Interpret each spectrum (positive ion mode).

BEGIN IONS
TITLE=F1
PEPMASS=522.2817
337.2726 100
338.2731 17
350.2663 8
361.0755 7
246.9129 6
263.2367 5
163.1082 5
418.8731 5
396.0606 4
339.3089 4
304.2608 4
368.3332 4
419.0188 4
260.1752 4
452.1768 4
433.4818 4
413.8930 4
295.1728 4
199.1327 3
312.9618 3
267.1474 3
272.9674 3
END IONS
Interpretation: Tentative composition C24H45NO9P+. Likely class: Glycerophospholipids. Confidence 0.74. Retention 6.2 min.
Peak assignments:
- m/z 337.2726 C21H37O3+
- m/z 263.2367 C18H31O+

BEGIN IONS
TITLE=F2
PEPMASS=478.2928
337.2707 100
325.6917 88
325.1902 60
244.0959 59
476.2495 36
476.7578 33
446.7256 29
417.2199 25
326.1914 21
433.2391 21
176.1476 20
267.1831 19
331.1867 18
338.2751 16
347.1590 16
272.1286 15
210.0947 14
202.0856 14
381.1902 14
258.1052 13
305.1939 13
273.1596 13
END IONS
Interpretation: Composition C23H45NO7P+; not identified further. This scan alone may not settle the call. Retention 6.2 min.

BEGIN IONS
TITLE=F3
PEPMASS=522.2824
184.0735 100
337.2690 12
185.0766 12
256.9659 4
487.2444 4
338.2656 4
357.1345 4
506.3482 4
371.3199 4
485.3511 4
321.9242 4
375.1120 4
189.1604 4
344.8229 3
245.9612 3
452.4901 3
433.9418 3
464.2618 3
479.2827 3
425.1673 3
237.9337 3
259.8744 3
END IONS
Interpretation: Tentatively the lipid LPS 18:2 (C24H44NO9P, [M+H]+). Confidence 0.57. Retention 6.2 min.
Peak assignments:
- m/z 184.0735 C5H15NO4P+

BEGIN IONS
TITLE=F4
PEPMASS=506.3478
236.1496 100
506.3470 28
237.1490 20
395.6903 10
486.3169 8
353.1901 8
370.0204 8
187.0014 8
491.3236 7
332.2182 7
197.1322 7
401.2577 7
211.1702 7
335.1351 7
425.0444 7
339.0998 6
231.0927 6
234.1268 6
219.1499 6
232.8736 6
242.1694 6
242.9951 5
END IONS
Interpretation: Tentative composition C29H48NO6+. Confidence 0.81. Retention 6.3 min.
Peak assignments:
- m/z 506.3470 precursor
- m/z 237.1490 C14H21O3+
- m/z 236.1496 C10H22NO5+
- m/z 234.1268 C17H16N+
- m/z 197.1322 C15H17+

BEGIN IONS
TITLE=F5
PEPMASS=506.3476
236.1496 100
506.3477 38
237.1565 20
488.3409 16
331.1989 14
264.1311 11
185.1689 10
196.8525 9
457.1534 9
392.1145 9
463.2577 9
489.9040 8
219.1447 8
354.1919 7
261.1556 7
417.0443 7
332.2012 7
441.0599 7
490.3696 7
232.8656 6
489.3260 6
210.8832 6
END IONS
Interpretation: Tentative composition C29H48NO6+. Confidence 0.80. Retention 6.3 min.
Peak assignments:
- m/z 506.3477 precursor
- m/z 354.1919 C18H28NO6+
- m/z 236.1496 C10H22NO5+

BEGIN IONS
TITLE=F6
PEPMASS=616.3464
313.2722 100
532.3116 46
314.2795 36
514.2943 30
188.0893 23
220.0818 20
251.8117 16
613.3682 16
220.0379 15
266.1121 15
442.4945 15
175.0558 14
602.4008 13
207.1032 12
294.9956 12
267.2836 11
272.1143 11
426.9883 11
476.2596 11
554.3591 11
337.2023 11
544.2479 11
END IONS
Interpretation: Tentative composition C27H55NO12P+. This scan alone may not settle the call. Retention 6.3 min.

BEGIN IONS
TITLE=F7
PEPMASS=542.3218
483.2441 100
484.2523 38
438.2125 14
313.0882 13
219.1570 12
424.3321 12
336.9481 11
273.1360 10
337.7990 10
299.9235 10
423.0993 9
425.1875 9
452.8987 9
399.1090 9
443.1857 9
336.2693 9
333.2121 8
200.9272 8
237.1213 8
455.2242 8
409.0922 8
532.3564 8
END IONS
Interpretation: Tentative composition C26H50NNaO7P+. Retention 6.3 min.

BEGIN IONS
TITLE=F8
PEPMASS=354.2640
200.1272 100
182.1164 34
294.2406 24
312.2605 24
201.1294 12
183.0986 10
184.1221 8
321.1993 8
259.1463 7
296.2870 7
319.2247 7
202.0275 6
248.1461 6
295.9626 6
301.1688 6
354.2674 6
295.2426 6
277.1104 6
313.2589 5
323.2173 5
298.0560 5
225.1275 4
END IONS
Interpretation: Tentative composition C20H36NO4+. Confidence 0.68. Retention 6.6 min.
Peak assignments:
- m/z 354.2674 precursor
- m/z 200.1272 C10H18NO3+

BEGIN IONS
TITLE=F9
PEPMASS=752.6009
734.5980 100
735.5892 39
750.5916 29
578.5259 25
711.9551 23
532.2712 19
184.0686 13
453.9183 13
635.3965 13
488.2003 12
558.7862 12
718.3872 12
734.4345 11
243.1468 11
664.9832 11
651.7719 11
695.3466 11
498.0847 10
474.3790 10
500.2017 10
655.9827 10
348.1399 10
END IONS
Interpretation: Tentative composition C44H82NO8+. Much of the strong signal is not assigned to this ion. Retention 6.7 min.

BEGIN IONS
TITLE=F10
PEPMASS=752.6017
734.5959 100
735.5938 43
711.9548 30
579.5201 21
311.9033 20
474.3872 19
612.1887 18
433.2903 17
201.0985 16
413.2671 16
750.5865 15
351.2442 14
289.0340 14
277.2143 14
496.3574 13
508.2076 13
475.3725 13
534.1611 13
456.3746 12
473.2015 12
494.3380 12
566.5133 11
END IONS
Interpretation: Tentative composition C44H82NO8+. Retention 6.7 min.

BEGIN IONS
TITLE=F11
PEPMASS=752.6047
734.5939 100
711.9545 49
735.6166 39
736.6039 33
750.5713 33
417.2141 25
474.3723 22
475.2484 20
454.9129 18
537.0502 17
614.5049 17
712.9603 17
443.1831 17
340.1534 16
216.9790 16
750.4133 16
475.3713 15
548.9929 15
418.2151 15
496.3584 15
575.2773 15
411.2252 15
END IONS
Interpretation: Tentative composition C44H82NO8+. This scan alone may not settle the call. Much of the strong signal is not assigned to this ion. Retention 6.7 min.

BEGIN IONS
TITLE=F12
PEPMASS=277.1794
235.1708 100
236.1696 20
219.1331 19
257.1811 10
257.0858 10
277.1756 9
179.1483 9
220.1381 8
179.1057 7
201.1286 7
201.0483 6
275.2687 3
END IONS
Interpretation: Composition C17H25O3+; not identified further. This scan alone may not settle the call. Retention 6.8 min.

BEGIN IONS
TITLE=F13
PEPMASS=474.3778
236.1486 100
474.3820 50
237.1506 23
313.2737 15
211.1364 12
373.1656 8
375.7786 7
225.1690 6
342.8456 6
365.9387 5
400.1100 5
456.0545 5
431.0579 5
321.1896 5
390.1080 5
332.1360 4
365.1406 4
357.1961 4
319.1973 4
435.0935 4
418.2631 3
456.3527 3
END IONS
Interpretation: Tentative composition C26H52NO6+. Confidence 0.62. Retention 6.8 min.
Peak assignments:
- m/z 474.3820 precursor
- m/z 313.2737 C19H37O3+
- m/z 236.1486 C10H22NO5+

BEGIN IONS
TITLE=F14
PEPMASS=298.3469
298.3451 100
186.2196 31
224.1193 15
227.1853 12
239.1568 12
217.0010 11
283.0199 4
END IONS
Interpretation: Tentative composition C20H44N+. This scan alone may not settle the call. Retention 6.9 min.

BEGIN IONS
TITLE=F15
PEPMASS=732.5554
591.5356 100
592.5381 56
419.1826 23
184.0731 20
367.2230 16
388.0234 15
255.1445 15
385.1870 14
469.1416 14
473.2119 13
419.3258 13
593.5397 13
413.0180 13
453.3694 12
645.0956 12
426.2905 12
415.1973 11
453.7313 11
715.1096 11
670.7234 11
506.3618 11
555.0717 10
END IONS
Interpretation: Tentative composition C40H79NO8P+. Retention 7.0 min.

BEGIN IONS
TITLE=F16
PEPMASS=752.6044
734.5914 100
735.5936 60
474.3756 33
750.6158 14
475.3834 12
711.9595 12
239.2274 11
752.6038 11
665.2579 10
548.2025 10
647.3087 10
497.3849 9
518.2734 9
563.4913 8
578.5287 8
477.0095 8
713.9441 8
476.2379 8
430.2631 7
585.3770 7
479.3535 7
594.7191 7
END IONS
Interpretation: Tentatively the lipid HexCer 38:3;O2 (C44H81NO8, [M+H]+). Retention 7.0 min.

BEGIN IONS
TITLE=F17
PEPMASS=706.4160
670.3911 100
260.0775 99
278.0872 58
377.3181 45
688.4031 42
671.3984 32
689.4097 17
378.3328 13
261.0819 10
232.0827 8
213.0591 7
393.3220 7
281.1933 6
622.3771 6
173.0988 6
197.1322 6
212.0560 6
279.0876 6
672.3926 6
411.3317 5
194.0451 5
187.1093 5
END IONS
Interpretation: Tentative composition C38H60NO11+. Confidence 0.82. Retention 7.1 min.
Peak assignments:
- m/z 689.4097 C38H59NO10+•
- m/z 688.4031 C38H58NO10+ (loss of H2O)
- m/z 670.3911 C38H56NO9+ (loss of 2 H2O)
- m/z 393.3220 C21H45O6+
- m/z 377.3181 C28H41+
- m/z 278.0872 C10H16NO8+
- m/z 260.0775 C10H14NO7+
- m/z 212.0560 C9H10NO5+
- m/z 197.1322 C15H17+
- m/z 194.0451 C9H8NO4+

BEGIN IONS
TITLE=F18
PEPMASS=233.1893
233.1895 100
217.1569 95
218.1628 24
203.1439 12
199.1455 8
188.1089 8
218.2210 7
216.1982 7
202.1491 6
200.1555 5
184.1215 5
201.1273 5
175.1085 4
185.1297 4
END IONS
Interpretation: Composition C16H25O+; not identified further. This scan alone may not settle the call. Retention 7.2 min.

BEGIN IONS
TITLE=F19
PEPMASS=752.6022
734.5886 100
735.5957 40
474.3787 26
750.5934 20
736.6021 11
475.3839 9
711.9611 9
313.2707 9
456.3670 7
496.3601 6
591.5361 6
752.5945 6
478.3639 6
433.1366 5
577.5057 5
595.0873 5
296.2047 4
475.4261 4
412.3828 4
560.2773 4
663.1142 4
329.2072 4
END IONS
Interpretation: Tentative composition C44H82NO8+. The call may need more than this one scan. Retention 7.2 min.

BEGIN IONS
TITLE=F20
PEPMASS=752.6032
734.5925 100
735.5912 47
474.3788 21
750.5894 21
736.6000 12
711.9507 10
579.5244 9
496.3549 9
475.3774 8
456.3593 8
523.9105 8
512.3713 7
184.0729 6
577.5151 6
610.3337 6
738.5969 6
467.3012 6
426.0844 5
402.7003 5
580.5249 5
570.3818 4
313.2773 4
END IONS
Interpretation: Tentative composition C44H82NO8+. The call may need more than this one scan. Confidence 0.52. Retention 7.3 min.
Peak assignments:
- m/z 734.5925 C44H80NO7+ (loss of H2O)
- m/z 475.3774 C30H51O4+
- m/z 474.3788 C26H52NO6+
- m/z 467.3012 C26H43O7+

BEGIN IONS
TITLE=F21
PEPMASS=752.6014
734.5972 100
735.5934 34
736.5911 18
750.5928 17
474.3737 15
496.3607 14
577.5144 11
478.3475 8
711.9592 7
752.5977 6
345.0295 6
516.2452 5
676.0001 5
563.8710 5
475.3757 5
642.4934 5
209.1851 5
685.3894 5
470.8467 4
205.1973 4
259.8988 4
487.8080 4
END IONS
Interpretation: Tentative composition C44H82NO8+. The call may need more than this one scan. Retention 7.3 min.

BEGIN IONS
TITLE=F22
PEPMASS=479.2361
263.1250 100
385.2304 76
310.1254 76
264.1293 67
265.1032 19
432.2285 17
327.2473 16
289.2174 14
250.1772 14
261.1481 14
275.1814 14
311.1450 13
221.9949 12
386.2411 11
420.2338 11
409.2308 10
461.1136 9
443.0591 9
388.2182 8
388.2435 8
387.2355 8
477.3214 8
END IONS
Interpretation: Tentative composition C22H36N2NaO8+. Confidence 0.64. Retention 7.4 min.
Peak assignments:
- m/z 420.2338 C21H35NNaO6+ (loss of CHNO2)
- m/z 409.2308 C19H34N2NaO6+ (loss of C3H2O2)
- m/z 386.2411 C19H34N2O6+•
- m/z 310.1254 C13H21NNaO6+
- m/z 263.1250 C13H20NaO4+
- m/z 261.1481 C16H21O3+
- m/z 250.1772 C13H25NNaO2+

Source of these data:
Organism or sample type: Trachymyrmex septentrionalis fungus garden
Acquired on: maXis
Extract: dichloromethane/methanol
Material: fungus garden
Method: C18 reversed phase, ESI, maXis Q-TOF
Title: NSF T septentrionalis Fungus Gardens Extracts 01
